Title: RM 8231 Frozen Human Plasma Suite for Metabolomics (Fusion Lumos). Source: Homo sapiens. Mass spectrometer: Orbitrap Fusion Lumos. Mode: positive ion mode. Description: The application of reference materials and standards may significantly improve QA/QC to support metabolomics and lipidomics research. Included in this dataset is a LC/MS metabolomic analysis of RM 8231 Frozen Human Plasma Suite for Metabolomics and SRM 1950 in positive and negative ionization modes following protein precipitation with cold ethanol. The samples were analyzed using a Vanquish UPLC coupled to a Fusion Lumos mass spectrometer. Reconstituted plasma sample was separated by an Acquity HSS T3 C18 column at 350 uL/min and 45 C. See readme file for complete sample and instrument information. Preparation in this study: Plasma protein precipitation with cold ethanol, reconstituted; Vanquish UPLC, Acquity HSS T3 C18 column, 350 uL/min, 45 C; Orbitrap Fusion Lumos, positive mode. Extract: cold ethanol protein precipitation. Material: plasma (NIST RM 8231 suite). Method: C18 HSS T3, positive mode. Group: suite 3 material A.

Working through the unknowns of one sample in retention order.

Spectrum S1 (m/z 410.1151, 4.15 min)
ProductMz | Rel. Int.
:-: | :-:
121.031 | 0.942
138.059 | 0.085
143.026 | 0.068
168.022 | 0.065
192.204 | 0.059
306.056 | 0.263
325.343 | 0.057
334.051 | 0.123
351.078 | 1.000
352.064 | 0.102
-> Tentative formulas, best first: C21H20N3O4S+ (score 0.85, explains 75%). Top candidate: [M+H]+ of C21H19N3O4S. Assuming C21H20N3O4S+: main product ions: 351.078 C19H15N2O3S+, 334.051 C19H12NO3S+, 306.056 C18H12NO2S+, 168.022 C6H6N3OS+, 143.026 C5H7N2OS+, 121.031 C4H9O2S+.

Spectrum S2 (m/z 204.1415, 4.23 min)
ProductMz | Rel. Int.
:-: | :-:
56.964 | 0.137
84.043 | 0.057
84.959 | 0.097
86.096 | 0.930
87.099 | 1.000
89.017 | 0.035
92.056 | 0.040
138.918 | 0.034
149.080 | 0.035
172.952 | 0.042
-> Ion formula probably C9H19N2O3+. The selected precursor is its M+1 isotope peak.

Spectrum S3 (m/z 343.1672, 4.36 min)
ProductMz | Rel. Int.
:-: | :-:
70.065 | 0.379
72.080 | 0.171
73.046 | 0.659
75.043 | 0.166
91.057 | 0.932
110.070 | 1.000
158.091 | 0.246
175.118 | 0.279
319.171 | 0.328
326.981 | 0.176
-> Low-mass fragments fit 158.091 C6H12N3O2+, 110.070 C5H8N3+, 75.043 C3H7O2+, 72.080 C4H10N+, 70.065 C4H8N+. Commonly read as 110.070 (histidine immonium), 70.065 (proline immonium), though other structures fit.

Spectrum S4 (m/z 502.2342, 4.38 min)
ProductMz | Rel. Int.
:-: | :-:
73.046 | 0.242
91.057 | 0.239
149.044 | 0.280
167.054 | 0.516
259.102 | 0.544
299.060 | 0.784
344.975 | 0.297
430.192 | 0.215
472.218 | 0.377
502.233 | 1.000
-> Reads as siloxane background ion.

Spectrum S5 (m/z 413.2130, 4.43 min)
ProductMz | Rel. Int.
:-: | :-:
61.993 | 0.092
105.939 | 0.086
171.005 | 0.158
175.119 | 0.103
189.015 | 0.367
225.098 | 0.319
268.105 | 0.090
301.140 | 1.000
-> C17H29N6O6+; most likely C17H28N6O6 as [M+H]+. No structure assigned. Likely class: Polypeptides. A better scan would help confirm this.
Candidates for C17H28N6O6 [M+H]+, with the chance of each: CC(C)CC(NC(=O)C(Cc1cnc[nH]1)NC(=O)C(N)CO)C(=O)NCC(=O)O (in silico), p=0.06 | CCC(C)C(NC(=O)C(Cc1cnc[nH]1)NC(=O)C(N)CO)C(=O)NCC(=O)O (in silico), p=0.04 | none of these, p=0.90
Peaks: 301.140 = C16H19N3O3+• | 225.098 = C11H15NO4+•

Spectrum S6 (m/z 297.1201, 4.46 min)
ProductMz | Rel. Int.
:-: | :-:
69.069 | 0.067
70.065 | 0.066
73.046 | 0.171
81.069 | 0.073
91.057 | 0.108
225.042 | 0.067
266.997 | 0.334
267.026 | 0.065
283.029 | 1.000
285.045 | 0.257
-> Low-mass fragments fit 81.069 C6H9+, 70.065 C4H8N+, 69.069 C5H9+.

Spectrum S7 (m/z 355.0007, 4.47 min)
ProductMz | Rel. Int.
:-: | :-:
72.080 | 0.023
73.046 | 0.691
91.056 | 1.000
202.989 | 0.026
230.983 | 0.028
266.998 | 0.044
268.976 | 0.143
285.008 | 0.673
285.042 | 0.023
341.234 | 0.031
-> Reads as siloxane background ion.

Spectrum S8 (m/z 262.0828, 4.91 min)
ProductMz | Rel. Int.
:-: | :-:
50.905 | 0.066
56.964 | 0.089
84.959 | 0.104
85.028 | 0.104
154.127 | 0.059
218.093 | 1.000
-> Losses from the precursor: CO2 to 218.093. Low-mass fragments fit 85.028 C4H5O2+.

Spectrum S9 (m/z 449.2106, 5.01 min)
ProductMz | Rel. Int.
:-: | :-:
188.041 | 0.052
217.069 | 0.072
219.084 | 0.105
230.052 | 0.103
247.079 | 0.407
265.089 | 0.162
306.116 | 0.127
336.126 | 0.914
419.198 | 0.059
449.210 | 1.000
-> C18H30N6NaO6+; most likely C18H30N6O6 as [M+Na]+. No structure assigned. Likely class: Polypeptides. This ion alone may not settle the call.
Peaks: 449.210 = C18H30N6NaO6+ precursor | 419.198 = C17H28N6NaO5+ loss of CH2O | 265.089 = C9H14N4NaO4+ | 247.079 = C9H12N4NaO3+ | 230.052 = C9H9N3NaO3+ | 188.041 = C7H7N3NaO2+

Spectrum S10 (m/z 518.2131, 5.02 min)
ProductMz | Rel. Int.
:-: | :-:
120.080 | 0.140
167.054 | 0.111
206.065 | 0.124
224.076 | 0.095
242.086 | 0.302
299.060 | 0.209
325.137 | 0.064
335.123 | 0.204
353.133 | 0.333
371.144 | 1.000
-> Reads as siloxane background ion. A better scan would help confirm this.

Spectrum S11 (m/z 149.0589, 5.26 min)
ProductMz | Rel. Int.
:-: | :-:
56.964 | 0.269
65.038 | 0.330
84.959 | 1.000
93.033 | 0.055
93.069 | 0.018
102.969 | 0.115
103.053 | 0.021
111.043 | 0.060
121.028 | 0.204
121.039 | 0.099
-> Ion formula probably C9H9O2+. Much of the strong signal is not assigned to this ion.

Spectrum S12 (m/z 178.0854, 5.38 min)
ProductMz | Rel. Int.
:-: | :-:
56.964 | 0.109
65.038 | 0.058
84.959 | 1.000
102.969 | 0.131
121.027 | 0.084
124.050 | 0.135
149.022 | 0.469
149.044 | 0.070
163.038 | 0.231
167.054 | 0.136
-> Composition C10H12NO2+; not identified further. A better scan would help confirm this. Much of the strong signal is not assigned to this ion.

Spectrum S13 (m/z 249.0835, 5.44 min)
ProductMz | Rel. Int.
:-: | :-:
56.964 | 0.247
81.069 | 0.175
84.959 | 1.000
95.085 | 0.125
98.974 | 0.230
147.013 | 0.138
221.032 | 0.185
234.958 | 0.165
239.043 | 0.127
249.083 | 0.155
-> Composition C10H14N2NaO4+; not identified further. This ion alone may not settle the call. Much of the strong signal is not assigned to this ion.

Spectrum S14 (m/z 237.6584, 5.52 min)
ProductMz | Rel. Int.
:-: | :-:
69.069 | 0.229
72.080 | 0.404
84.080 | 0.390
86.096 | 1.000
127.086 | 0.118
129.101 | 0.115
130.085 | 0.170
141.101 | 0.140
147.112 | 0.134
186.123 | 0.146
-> Unassigned.

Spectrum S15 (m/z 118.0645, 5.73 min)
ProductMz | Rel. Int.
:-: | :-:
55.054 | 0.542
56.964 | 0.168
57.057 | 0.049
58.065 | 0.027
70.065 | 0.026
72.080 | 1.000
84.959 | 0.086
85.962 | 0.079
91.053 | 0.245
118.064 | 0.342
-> Ion formula probably C8H8N+. Much of the strong signal is not assigned to this ion.

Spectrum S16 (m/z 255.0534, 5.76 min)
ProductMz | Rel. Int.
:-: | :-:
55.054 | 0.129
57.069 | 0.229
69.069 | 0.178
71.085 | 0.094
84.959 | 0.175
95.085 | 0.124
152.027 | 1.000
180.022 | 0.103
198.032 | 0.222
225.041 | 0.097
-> Losses from the precursor: C2H5NO2 to 180.022. Tentative formulas, best first: C9H11N4O3S+ (score 0.82, explains 75%). Top candidate: [M+H]+ of C9H10N4O3S. Assuming C9H11N4O3S+: fragments: 225.041 C8H9N4O2S+, 198.032 C7H8N3O2S+, 180.022 C7H6N3OS+, 152.027 C6H6N3S+, 95.085 C7H11+, 69.069 C5H9+, 55.054 C4H7+.

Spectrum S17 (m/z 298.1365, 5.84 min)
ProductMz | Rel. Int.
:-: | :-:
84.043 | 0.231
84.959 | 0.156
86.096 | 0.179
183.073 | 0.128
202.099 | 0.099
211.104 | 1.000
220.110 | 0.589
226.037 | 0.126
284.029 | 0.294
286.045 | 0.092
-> Low-mass fragments fit 86.096 C5H12N+, 84.043 C4H6NO+. Commonly read as 86.096 (leucine or isoleucine immonium), 84.043 (glutamate or glutamine fragment), though other structures fit.

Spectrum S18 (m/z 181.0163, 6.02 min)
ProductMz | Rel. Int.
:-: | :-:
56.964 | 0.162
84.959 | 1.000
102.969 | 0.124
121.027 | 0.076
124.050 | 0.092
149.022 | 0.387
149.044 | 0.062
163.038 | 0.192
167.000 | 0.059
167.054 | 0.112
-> Likely calcium adduct ion: CaC7H9O3+.

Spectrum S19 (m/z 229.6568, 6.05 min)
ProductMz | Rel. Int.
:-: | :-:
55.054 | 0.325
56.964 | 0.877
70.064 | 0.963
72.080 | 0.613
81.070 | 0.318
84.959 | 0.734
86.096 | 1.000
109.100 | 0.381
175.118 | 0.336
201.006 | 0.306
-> No confident match or formula.

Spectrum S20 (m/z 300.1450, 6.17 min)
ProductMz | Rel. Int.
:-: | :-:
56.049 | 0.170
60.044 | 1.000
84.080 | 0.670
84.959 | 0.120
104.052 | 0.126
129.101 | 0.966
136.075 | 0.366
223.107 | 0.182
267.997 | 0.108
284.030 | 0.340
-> Low-mass fragments fit 136.075 C8H10NO+, 129.101 C6H13N2O+, 84.080 C5H10N+, 60.044 C2H6NO+, 56.049 C3H6N+. Commonly read as 136.075 (tyrosine immonium), 84.080 (lysine or pipecolate immonium), though other structures fit. Tentative formulas, best first: C14H23ClN3O2+ (score 0.11, explains 68%).

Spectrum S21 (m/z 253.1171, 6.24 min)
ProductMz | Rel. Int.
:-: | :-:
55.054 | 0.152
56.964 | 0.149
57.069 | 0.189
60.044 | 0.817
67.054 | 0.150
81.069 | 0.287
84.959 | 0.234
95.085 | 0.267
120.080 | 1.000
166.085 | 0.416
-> [M+H]+ of C12H16N2O4; probably Ser-phe, NC(CO)C(=O)NC(Cc1ccccc1)C(=O)O or a near isomer. Likely class: Carboxylic acids and derivatives.
Candidates for C12H16N2O4 [M+H]+, with the chance of each: Ser-phe, NC(CO)C(=O)NC(Cc1ccccc1)C(=O)O, p=0.86 | none of these, p=0.14
Peaks: 166.085 = C9H12NO2+ loss of C3H5NO2 | 120.080 = C8H10N+ | 95.085 = C7H11+ | 81.069 = C6H9+ | 67.054 = C5H7+ | 60.044 = C2H6NO+ | 57.069 = C4H9+ | 55.054 = C4H7+

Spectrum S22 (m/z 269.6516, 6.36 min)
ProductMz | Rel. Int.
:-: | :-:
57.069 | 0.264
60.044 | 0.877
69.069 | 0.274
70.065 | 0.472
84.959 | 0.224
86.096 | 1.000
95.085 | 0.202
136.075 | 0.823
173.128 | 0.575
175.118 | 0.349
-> Low-mass fragments fit 69.069 C5H9+, 60.044 C2H6NO+, 57.069 C4H9+.

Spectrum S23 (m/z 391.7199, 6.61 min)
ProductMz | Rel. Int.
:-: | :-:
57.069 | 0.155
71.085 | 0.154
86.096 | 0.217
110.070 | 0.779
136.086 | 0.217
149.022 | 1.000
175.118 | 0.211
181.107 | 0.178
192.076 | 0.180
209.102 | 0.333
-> Low-mass fragments fit 136.086 C7H10N3+, 110.070 C5H8N3+, 86.096 C5H12N+, 71.085 C5H11+, 57.069 C4H9+. Commonly read as 110.070 (histidine immonium), 86.096 (leucine or isoleucine immonium), though other structures fit.

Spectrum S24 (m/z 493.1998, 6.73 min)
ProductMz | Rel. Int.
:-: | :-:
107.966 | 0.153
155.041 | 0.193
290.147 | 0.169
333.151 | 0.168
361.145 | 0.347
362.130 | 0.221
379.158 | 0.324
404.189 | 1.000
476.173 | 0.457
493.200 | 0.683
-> C19H30N6NaO8+; most likely C19H30N6O8 as [M+Na]+. No structure assigned. Likely class: Polypeptides. This ion alone may not settle the call.
Peaks: 493.200 = C19H30N6NaO8+ precursor | 476.173 = C19H27N5NaO8+ loss of NH3 | 404.189 = C19H26N5O5+ loss of H4NNaO3 | 379.158 = C17H23N4O6+ | 362.130 = C15H21N3NaO6+ | 155.041 = C4H8N2NaO3+

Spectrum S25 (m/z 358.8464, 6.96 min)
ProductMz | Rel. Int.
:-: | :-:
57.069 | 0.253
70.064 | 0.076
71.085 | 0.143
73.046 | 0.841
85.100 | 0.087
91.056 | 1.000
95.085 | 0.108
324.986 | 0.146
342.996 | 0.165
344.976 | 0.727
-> Low-mass fragments fit 95.085 C7H11+, 85.100 C6H13+, 71.085 C5H11+, 70.064 C4H8N+, 57.069 C4H9+.

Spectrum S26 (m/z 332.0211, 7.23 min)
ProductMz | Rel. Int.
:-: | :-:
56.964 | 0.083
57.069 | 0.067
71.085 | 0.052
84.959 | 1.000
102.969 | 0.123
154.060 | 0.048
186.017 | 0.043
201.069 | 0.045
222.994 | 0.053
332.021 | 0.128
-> Low-mass fragments fit 71.085 C5H11+, 57.069 C4H9+.

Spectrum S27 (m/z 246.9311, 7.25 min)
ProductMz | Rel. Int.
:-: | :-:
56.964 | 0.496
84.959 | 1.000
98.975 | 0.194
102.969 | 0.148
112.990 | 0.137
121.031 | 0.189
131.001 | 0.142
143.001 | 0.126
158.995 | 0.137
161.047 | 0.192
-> Unassigned.

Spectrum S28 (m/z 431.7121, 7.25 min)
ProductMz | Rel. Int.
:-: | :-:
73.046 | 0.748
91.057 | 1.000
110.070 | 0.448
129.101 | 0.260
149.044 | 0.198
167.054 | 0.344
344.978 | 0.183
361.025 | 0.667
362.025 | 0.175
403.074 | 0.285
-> Low-mass fragments fit 129.101 C6H13N2O+, 110.070 C5H8N3+. Commonly read as 110.070 (histidine immonium), though other structures fit.

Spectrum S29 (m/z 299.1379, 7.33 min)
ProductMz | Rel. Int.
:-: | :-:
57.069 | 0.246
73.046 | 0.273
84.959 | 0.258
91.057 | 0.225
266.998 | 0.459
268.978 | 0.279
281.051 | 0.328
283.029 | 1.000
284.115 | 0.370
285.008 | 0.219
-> Ion formula probably C17H19N2O3+. This spectrum alone may not be enough to confirm it.

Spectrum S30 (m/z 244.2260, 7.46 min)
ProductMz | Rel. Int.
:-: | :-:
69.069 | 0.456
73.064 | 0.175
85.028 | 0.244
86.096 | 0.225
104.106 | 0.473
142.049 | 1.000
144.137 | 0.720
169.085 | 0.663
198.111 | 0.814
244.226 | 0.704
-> C14H30NO2+; most likely C14H29NO2 as [M+H]+. No structure assigned.
Peaks: 244.226 = C14H30NO2+ precursor | 144.137 = C8H18NO+ | 104.106 = C5H14NO+ | 86.096 = C5H12N+ | 85.028 = C4H5O2+ | 73.064 = C4H9O+ | 69.069 = C5H9+

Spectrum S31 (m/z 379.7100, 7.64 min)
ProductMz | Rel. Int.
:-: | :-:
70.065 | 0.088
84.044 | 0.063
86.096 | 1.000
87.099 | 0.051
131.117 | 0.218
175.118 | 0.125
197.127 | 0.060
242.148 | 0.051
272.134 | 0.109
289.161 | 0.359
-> Low-mass fragments fit 131.117 C6H15N2O+, 86.096 C5H12N+, 84.044 C4H6NO+, 70.065 C4H8N+. Commonly read as 86.096 (leucine or isoleucine immonium), though other structures fit.

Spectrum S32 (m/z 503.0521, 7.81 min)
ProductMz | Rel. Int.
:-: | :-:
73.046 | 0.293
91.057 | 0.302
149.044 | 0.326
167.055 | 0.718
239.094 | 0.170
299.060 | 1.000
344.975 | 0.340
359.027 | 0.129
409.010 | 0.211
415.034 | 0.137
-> Low-mass fragments fit 167.055 C6H7N4O2+, 149.044 C6H5N4O+.

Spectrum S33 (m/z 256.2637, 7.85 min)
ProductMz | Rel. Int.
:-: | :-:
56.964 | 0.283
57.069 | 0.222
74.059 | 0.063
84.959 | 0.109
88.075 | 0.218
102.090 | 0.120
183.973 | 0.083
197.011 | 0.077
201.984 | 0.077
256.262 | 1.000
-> Low-mass fragments fit 102.090 C5H12NO+, 88.075 C4H10NO+, 74.059 C3H8NO+, 57.069 C4H9+.

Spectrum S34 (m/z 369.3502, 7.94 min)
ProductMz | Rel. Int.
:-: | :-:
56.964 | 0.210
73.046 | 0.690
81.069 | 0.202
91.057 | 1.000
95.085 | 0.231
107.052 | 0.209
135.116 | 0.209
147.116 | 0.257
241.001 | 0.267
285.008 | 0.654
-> Composition C27H45+; not identified further. A better scan would help confirm this. Much of the strong signal is not assigned to this ion.
